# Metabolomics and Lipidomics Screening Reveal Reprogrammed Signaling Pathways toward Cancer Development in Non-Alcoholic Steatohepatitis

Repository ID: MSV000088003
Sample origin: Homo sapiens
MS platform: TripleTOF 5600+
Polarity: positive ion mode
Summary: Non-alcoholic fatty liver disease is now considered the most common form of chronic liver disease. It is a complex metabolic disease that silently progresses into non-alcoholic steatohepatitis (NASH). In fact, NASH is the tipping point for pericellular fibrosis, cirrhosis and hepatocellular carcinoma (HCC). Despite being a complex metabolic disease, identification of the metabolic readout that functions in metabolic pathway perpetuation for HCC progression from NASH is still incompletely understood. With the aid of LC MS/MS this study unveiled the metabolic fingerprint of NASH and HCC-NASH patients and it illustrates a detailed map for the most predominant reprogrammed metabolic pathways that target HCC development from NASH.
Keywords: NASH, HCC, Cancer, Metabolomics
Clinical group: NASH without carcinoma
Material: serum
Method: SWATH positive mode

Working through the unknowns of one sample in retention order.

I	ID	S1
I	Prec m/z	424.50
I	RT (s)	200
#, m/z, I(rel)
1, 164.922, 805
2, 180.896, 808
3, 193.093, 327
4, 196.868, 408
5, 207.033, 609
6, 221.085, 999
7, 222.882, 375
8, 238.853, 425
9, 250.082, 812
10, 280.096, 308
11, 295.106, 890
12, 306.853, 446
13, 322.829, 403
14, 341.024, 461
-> Reads as siloxane background ion. This scan alone may not settle the call. Confidence 0.93.

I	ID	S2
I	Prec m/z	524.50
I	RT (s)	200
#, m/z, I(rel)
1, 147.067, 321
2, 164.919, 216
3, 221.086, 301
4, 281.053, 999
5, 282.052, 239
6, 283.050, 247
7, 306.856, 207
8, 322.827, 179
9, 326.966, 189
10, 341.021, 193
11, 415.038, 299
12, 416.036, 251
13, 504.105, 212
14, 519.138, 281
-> Reads as siloxane background ion. Confidence 0.95.

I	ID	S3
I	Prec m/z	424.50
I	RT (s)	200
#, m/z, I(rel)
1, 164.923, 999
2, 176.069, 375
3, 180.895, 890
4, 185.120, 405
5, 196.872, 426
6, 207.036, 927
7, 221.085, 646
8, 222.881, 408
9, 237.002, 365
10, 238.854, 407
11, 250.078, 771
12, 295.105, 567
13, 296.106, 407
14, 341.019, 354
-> Reads as siloxane background ion. This scan alone may not settle the call. Confidence 0.93.

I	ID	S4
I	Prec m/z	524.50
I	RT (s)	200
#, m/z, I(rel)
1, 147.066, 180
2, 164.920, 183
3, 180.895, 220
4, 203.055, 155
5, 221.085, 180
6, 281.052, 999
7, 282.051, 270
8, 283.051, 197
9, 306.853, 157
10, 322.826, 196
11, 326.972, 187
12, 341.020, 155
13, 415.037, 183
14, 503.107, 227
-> Reads as siloxane background ion. Confidence 0.95.

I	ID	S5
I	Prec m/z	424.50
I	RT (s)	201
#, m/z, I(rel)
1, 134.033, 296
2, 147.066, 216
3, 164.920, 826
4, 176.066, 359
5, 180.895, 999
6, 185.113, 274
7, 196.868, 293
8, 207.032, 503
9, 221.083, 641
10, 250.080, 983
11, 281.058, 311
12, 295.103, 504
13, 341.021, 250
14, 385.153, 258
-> Reads as siloxane background ion. This scan alone may not settle the call. Confidence 0.93.

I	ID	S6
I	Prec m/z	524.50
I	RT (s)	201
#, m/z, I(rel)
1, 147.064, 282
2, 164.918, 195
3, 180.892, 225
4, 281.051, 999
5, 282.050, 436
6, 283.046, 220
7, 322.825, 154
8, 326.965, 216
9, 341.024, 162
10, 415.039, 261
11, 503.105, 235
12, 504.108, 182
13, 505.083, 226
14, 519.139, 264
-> Reads as siloxane background ion. Confidence 0.95.

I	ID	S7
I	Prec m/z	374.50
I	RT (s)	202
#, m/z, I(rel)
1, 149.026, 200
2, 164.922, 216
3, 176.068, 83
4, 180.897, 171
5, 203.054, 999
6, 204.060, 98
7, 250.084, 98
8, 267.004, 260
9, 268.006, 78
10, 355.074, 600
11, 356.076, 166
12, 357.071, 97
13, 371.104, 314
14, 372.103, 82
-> Reads as siloxane background ion. This scan alone may not settle the call. Confidence 0.93.

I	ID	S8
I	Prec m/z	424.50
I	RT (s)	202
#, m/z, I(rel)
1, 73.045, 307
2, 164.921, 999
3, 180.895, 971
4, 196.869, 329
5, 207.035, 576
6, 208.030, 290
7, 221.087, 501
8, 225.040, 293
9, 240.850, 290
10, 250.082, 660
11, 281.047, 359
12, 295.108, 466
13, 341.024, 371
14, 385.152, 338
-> Reads as siloxane background ion. This scan alone may not settle the call. Confidence 0.93.

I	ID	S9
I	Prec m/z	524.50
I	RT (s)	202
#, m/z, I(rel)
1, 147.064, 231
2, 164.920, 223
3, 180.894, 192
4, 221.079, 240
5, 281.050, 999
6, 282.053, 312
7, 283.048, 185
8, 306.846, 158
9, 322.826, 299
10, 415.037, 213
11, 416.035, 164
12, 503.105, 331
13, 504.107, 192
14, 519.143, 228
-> Reads as siloxane background ion. Confidence 0.95.

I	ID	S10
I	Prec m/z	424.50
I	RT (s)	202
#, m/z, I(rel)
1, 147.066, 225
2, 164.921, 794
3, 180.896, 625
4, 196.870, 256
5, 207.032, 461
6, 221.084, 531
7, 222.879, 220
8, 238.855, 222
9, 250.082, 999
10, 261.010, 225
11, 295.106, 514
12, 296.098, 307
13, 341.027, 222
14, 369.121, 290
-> Reads as siloxane background ion. This scan alone may not settle the call. Confidence 0.93.

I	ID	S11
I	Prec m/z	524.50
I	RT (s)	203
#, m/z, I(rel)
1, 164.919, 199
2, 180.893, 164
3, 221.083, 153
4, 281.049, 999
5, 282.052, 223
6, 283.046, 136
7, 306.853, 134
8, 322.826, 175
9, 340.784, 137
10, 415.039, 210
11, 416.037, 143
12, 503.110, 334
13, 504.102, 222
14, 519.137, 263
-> Reads as siloxane background ion. This scan alone may not settle the call. Confidence 0.93.

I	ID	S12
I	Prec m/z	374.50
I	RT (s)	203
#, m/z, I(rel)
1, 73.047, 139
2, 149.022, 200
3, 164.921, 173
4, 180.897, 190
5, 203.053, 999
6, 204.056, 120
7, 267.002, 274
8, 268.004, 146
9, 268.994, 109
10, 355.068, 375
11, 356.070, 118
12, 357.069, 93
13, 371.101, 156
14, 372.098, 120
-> Reads as siloxane background ion. This scan alone may not settle the call. Confidence 0.93.

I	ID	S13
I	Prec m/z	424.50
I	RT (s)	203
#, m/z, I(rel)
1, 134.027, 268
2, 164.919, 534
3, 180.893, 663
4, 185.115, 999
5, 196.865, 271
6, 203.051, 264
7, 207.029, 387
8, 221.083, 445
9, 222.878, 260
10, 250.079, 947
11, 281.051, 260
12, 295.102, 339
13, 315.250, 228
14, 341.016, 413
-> Reads as siloxane background ion. This scan alone may not settle the call. Confidence 0.93.

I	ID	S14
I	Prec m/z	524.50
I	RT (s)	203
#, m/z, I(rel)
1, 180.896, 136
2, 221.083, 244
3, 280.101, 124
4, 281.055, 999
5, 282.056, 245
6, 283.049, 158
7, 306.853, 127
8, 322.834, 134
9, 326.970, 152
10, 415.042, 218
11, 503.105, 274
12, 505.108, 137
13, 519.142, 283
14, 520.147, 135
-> Reads as siloxane background ion. This scan alone may not settle the call. Confidence 0.93.

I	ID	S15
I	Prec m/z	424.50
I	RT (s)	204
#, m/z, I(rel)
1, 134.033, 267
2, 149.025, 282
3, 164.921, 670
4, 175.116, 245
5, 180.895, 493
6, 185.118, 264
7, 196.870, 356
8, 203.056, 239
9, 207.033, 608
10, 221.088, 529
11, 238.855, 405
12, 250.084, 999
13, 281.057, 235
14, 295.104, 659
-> Reads as siloxane background ion. This scan alone may not settle the call. Confidence 0.93.

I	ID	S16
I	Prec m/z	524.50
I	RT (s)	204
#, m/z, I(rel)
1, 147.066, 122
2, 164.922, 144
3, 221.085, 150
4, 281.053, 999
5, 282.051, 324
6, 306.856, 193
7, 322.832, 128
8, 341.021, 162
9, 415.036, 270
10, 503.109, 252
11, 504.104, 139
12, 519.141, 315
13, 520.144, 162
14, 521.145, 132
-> Reads as siloxane background ion. Confidence 0.95.

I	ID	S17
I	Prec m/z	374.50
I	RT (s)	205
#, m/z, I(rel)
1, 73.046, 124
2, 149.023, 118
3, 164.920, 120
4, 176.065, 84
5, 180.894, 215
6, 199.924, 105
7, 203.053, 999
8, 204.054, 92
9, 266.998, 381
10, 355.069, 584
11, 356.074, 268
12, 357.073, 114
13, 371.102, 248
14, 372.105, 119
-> Reads as siloxane background ion. This scan alone may not settle the call. Confidence 0.93.

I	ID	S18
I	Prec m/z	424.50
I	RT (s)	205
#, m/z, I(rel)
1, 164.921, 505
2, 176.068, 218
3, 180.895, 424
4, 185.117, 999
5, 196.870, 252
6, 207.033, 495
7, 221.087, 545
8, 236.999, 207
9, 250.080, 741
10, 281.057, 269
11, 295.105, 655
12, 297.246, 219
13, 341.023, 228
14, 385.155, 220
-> Reads as siloxane background ion. This scan alone may not settle the call. Confidence 0.93.

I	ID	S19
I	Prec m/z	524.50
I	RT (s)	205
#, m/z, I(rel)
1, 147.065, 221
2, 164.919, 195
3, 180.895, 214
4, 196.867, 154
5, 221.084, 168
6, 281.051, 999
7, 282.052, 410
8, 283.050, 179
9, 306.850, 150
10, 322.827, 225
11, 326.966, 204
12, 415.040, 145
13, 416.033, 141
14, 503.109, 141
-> Reads as siloxane background ion. This scan alone may not settle the call. Confidence 0.93.

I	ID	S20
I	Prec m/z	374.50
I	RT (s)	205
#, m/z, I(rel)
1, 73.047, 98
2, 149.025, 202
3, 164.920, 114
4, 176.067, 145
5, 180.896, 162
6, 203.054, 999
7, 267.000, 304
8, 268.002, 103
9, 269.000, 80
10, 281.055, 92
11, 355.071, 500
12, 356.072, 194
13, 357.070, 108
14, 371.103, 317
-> Reads as siloxane background ion. This scan alone may not settle the call. Confidence 0.93.

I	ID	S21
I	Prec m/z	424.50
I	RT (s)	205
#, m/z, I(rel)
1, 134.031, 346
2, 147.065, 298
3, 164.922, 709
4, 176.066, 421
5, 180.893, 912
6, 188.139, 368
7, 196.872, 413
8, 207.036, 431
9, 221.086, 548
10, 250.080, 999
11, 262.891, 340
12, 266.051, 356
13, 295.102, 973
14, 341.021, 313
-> Reads as siloxane background ion. This scan alone may not settle the call. Confidence 0.93.

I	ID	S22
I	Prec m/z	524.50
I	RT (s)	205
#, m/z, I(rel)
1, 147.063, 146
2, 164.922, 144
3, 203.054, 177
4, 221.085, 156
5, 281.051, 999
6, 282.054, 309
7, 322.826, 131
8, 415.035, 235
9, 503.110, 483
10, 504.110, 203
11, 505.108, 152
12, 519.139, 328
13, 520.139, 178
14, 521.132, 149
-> Reads as siloxane background ion. Confidence 0.95.

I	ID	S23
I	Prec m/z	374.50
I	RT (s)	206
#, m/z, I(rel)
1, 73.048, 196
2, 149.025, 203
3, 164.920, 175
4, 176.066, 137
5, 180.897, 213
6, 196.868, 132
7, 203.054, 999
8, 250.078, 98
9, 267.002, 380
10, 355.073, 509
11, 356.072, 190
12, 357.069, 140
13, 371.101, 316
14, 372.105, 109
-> Reads as siloxane background ion. This scan alone may not settle the call. Confidence 0.93.

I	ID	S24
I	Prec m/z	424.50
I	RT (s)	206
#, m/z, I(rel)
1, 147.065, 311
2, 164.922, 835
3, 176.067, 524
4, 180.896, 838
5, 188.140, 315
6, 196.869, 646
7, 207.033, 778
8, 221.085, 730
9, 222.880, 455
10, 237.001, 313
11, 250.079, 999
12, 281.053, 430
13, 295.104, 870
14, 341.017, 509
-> Reads as siloxane background ion. This scan alone may not settle the call. Confidence 0.93.

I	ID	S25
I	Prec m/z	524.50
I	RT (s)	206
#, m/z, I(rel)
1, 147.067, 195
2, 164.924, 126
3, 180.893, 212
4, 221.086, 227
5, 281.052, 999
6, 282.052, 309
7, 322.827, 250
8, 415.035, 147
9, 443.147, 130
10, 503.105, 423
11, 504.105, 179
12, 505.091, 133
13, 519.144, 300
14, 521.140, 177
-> Reads as siloxane background ion. Confidence 0.95.

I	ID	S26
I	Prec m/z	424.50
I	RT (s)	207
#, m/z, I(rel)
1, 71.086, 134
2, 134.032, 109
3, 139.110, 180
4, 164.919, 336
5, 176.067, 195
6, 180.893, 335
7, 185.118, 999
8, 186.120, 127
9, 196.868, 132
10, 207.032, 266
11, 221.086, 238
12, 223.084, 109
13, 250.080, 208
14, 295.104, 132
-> Reads as siloxane background ion. This scan alone may not settle the call. Confidence 0.93.

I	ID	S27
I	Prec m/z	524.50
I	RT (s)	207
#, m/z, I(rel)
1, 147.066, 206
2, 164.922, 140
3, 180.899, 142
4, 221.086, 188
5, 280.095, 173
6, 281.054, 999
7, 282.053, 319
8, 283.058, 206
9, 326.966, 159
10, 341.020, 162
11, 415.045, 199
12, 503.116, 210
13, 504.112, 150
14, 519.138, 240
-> Reads as siloxane background ion. This scan alone may not settle the call. Confidence 0.93.

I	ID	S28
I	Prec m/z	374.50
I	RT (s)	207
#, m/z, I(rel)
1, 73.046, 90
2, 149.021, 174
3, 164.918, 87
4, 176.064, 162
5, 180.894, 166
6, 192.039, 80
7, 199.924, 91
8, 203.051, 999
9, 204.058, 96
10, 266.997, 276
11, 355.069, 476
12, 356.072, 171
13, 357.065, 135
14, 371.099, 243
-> Reads as siloxane background ion. This scan alone may not settle the call. Confidence 0.93.

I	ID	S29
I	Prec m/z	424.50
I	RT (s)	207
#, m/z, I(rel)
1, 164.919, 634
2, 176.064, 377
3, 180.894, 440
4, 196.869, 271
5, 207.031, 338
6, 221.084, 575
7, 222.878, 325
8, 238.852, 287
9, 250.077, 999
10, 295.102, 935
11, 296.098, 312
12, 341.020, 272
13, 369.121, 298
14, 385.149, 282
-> Reads as siloxane background ion. This scan alone may not settle the call. Confidence 0.93.
